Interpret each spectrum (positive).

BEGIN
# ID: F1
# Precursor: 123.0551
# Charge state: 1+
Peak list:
123.0552 ... 100 = C6H7N2O+ (precursor)
80.0494 ... 20 = C5H6N+ (HNCO lost)
76.0942 ... 8
81.9776 ... 4
END
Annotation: C6H7N2O+; most likely C6H6N2O as [M+H]+. No structure assigned. RT = 4.8 min Energy setting: 50.
Ranked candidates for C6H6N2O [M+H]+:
  Nicotinamide, NC(=O)c1cccnc1 43%
  Isonicotinamide, NC(=O)c1ccncc1 8%
  4H-pyrrolo[1,2-e][1,2,5]oxadiazine, C1=NOc2cccn2C1 4%
  none of these 45%

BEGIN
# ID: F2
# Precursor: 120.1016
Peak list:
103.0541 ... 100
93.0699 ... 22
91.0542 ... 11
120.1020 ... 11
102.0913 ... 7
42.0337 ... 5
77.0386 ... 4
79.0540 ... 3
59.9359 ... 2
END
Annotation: Ion formula probably C5H14NO2+. The call may need more than this one scan. The spectrum may be mixed. RT = 4.8 min Energy setting: 50.

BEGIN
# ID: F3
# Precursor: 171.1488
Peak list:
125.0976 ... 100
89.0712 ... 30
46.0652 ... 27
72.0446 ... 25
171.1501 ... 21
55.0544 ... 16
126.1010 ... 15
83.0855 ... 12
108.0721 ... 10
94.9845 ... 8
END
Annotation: C9H19N2O+; most likely C9H18N2O as [M+H]+. No structure assigned. RT = 4.8 min Energy setting: 50.

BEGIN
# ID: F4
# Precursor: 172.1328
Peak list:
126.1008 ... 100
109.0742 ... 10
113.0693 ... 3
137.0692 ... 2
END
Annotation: Ion formula C9H18NO2+; adduct and structure open. This scan alone may not settle the call. Much of the strong signal is not assigned to this ion. The spectrum may be mixed. RT = 4.8 min Energy setting: 50.

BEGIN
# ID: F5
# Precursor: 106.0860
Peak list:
58.0651 ... 100 = C3H8N+ (CH4O2 lost)
106.0863 ... 94 = C4H12NO2+ (precursor)
88.0757 ... 10 = C4H10NO+ (H2O lost)
77.9312 ... 6
END
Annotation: C4H12NO2+; most likely C4H11NO2 as [M+H]+. No structure assigned. RT = 4.8 min Energy setting: 50.
Ranked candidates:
  Threoninol, CC(O)C(N)CO as [M+H]+ 14%
  4-Hydroxy-2-butanone, CC(=O)CCO as [M+NH4]+ 7%
  2-aminopropoxymethanol, CC(N)COCO as [M+H]+ 3%
  none of these 76%

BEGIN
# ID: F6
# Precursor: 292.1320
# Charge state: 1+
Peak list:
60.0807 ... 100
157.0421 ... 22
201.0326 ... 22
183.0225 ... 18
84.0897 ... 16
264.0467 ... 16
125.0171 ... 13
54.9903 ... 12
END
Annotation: Tentative formulas, best first: C11H22N3O4S+, score 0.14. RT = 4.8 min Energy setting: 50.

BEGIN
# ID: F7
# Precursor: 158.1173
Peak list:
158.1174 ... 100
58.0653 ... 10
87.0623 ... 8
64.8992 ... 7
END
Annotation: Ion formula C8H16NO2+; adduct and structure open. RT = 4.8 min Energy setting: 50.

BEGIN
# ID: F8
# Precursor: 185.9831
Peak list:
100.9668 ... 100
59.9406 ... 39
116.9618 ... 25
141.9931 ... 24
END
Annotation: Reads as inorganic or metal-containing ion. The spectrum may be mixed. RT = 4.9 min Energy setting: 50.

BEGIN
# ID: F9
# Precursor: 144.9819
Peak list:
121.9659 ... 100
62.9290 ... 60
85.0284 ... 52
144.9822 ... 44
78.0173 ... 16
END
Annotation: Reads as inorganic or metal-containing ion. The spectrum may be mixed. RT = 4.9 min Energy setting: 50.

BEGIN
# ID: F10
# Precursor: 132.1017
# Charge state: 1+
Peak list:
86.0963 ... 100 = C5H12N+ (CH2O2 lost)
44.0494 ... 9 = C2H6N+ (C4H8O2 lost)
132.1018 ... 6 = C6H14NO2+ (precursor)
END
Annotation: Likely Leucine, CC(C)CC(N)C(=O)O or a close isomer (C6H13NO2, [M+H]+). Likely class: Carboxylic acids and derivatives. RT = 4.9 min Energy setting: 50.
Ranked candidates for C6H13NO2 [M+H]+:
  Leucine, CC(C)CC(N)C(=O)O 82%
  none of these 18%

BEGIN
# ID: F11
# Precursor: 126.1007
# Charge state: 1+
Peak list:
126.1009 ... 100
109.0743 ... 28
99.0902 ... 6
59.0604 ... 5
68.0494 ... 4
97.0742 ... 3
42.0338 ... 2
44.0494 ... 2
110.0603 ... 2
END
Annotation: Precursor loses NH3 to 109.0743, HCN to 99.0902. RT = 4.9 min Energy setting: 50.

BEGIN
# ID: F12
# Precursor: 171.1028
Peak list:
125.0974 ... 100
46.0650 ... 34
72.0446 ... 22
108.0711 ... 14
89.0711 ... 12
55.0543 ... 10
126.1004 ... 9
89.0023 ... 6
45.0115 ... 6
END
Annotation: Precursor loses CH2O2 to 125.0974. The spectrum may be mixed. RT = 4.9 min Energy setting: 50.

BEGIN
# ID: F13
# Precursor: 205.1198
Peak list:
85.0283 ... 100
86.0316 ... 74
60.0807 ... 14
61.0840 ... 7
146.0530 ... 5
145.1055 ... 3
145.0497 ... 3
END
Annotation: No annotation. The spectrum may be mixed. RT = 4.9 min Energy setting: 50.

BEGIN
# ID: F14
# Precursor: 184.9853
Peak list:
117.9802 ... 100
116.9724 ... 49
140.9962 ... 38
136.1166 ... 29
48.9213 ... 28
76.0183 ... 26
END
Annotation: Reads as inorganic or metal-containing ion. This scan alone may not settle the call. RT = 4.9 min Energy setting: 50.

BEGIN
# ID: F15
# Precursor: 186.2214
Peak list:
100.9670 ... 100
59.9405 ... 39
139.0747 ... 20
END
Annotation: Ion formula C12H28N+; adduct and structure open. Much of the strong signal is not assigned to this ion. The spectrum may be mixed. RT = 4.9 min Energy setting: 50.

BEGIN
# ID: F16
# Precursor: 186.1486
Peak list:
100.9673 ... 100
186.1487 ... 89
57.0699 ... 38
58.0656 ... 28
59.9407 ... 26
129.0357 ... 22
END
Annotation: Ion formula probably C10H20NO2+. The spectrum may be mixed. RT = 4.9 min Energy setting: 50.

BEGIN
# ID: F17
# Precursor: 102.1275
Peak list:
102.1276 ... 100 = C6H16N+ (precursor)
74.0964 ... 19 = C4H12N+ (C2H4 lost)
72.9699 ... 13
END
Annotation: C6H16N+; most likely C6H15N as [M+H]+. No structure assigned. Likely class: Organonitrogen compounds. This scan alone may not settle the call. RT = 4.9 min Energy setting: 50.
Ranked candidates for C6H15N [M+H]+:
  Triethylamine, CCN(CC)CC 37%
  hexylamine, CCCCCCN 25%
  methanidyl(pentan-2-yl)azanium, [CH2-][NH2+]C(C)CCC 4%
  none of these 34%

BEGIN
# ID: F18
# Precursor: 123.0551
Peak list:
123.0553 ... 100 = C6H7N2O+ (precursor)
80.0495 ... 18 = C5H6N+ (HNCO lost)
48.0337 ... 4
76.0941 ... 4
END
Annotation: C6H7N2O+; most likely C6H6N2O as [M+H]+. No structure assigned. RT = 4.9 min Energy setting: 50.
Ranked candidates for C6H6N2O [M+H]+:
  Nicotinamide, NC(=O)c1cccnc1 43%
  Isonicotinamide, NC(=O)c1ccncc1 12%
  4H-pyrrolo[1,2-e][1,2,5]oxadiazine, C1=NOc2cccn2C1 5%
  none of these 40%

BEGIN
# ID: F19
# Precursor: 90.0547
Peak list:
44.0494 ... 100 = C2H6N+ (CH2O2 lost)
72.0809 ... 30
42.9687 ... 8
END
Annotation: C3H8NO2+; most likely C3H7NO2 as [M+H]+. No structure assigned. RT = 4.9 min Energy setting: 50.
Ranked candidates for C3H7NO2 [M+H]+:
  Alanine, CC(N)C(=O)O 14%
  Sarcosine, CNCC(=O)O 3%
  none of these 83%

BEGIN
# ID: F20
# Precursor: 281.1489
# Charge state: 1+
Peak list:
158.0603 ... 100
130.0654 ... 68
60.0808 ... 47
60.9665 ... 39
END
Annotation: Ion formula probably C14H21N2O4+. This ion alone may not settle the call. RT = 4.9 min Energy setting: 50.

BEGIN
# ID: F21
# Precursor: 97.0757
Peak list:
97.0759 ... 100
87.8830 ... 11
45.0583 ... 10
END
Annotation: Ion formula C5H9N2+; adduct and structure open. This scan alone may not settle the call. RT = 4.9 min Energy setting: 50.

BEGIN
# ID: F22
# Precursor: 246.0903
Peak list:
82.0287 ... 100 = C4H4NO+ (C5H12N2O2S lost)
60.0810 ... 74 = C3H10N+ (C6H6N2O3S lost)
146.1504 ... 48
187.0174 ... 46 = C6H7N2O3S+ (C3H9N lost)
115.1360 ... 41
184.0081 ... 40
END
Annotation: Ion formula probably C9H16N3O3S+. RT = 4.9 min Energy setting: 50.

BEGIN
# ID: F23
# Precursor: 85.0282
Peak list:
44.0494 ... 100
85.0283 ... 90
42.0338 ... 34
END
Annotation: Ion formula C4H5O2+; adduct and structure open. This scan alone may not settle the call. Much of the strong signal is not assigned to this ion. The spectrum may be mixed. RT = 4.9 min Energy setting: 50.

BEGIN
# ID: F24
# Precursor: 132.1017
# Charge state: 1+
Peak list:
86.0963 ... 100 = C5H12N+ (CH2O2 lost)
44.0494 ... 8 = C2H6N+ (C4H8O2 lost)
132.1017 ... 6 = C6H14NO2+ (precursor)
END
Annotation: Likely Leucine, CC(C)CC(N)C(=O)O or a close isomer (C6H13NO2, [M+H]+). Likely class: Carboxylic acids and derivatives. RT = 4.9 min Energy setting: 50.
Ranked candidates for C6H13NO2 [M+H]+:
  Leucine, CC(C)CC(N)C(=O)O 82%
  none of these 18%

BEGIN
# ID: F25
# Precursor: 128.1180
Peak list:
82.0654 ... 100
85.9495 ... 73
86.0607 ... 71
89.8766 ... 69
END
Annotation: C6H14N3+; most likely C6H13N3 as [M+H]+. No structure assigned. RT = 5.0 min Energy setting: 50.

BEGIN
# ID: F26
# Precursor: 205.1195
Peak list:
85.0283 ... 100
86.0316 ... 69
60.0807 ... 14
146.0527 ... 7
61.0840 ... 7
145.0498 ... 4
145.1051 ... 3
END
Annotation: Unknown. The spectrum may be mixed. RT = 5.0 min Energy setting: 50.

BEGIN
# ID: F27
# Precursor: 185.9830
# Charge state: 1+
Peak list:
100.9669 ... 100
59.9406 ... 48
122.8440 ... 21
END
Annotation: Reads as inorganic or metal-containing ion. This scan alone may not settle the call. The spectrum may be mixed. RT = 5.0 min Energy setting: 50.

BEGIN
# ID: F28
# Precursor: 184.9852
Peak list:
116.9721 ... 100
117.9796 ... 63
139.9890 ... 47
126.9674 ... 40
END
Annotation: Reads as inorganic or metal-containing ion. RT = 5.0 min Energy setting: 50.

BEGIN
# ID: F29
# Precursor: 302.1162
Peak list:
199.0547 ... 100
139.0330 ... 98 = C6H7N2S+ (C6H13NO4 lost)
60.0807 ... 71 = C3H10N+
125.0167 ... 56 = C5H5N2S+ (C7H15NO4 lost)
167.0277 ... 48 = C7H7N2OS+ (C5H13NO3 lost)
195.1841 ... 46
62.8875 ... 46
112.0070 ... 44 = CH6NO3S+ (C11H14N2O lost)
END
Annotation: C12H20N3O4S+; most likely C12H19N3O4S as [M+H]+. No structure assigned. Likely class: Carboxylic acids and derivatives. RT = 5.0 min Energy setting: 50.
Ranked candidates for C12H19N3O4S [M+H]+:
  COC(=O)CSc1ncc(CC(C(=O)[O-])[N+](C)(C)C)[nH]1 (in silico) 20%
  none of these 80%

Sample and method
Organism: Homo sapiens (uninfected)
MS platform: Thermo Orbitrap Exploris 240
Sample metadata: material: red blood cells; time: 12 h; health: uninfected; treatment: vehicle (DMSO); chromatography: HILIC; Atlantis Premier BEH Z-HILIC (100 x 2.1mm, 1.7um)
Title: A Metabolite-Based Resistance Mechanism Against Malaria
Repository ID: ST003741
